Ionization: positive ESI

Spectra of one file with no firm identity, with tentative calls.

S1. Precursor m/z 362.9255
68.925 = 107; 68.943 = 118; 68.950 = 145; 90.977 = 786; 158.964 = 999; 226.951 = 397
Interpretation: Reads as salt cluster ion (C5H5O10Na6+). Confidence 0.94.

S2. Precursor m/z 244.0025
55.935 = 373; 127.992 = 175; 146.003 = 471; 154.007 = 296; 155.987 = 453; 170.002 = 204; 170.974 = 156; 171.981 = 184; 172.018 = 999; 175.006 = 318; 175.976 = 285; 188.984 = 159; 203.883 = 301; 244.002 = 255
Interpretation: Precursor loses C2H2O3 to 170.002. Tentative formulas, best first: C7H6N3O5S+, score 0.68. If right, neutral C7H5N3O5S, [M+H]+. Assuming C7H6N3O5S+: fragment formulas: 188.984 C6H5O5S+, 175.976 C3H2N3O4S+, 172.018 C5H6N3O2S+, 171.981 C4H2N3O3S+, 170.002 C5H4N3O2S+, 155.987 C4H2N3O2S+, 154.007 C5H4N3OS+, 146.003 C3H4N3O2S+, 127.992 C3H2N3OS+. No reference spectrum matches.

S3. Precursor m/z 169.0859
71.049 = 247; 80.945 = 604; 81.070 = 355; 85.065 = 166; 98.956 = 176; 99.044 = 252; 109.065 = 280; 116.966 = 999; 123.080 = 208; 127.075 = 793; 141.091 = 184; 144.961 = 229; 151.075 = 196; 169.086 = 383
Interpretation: Ion formula probably C9H13O3+. The call may need more than this one scan. Confidence 0.82.
Chance of each structure for C9H12O3 [M+H]+: 3-methyl-4,7-dioxooct-2-enal, CC(=O)CCC(=O)C(C)=CC=O (0.04) | 3-acetyl-4-methylhex-3-ene-2,5-dione, CC(=O)C(C)=C(C(C)=O)C(C)=O (0.03) | 4-acetylhept-3-ene-2,6-dione, CC(=O)C=C(CC(C)=O)C(C)=O (0.03) | CC(=O)C1=C(C)OC2OCCC12 (0.03) | something else (0.87)
Peaks: 71.049 = C4H7O+ | 81.070 = C6H9+ | 85.065 = C5H9O+ | 99.044 = C5H7O2+ | 109.065 = C7H9O+ | 123.080 = C8H11O+ | 127.075 = C7H11O2+ | 141.091 = C8H13O2+ | 151.075 = C9H11O2+ | 169.086 = C9H13O3+ (precursor)
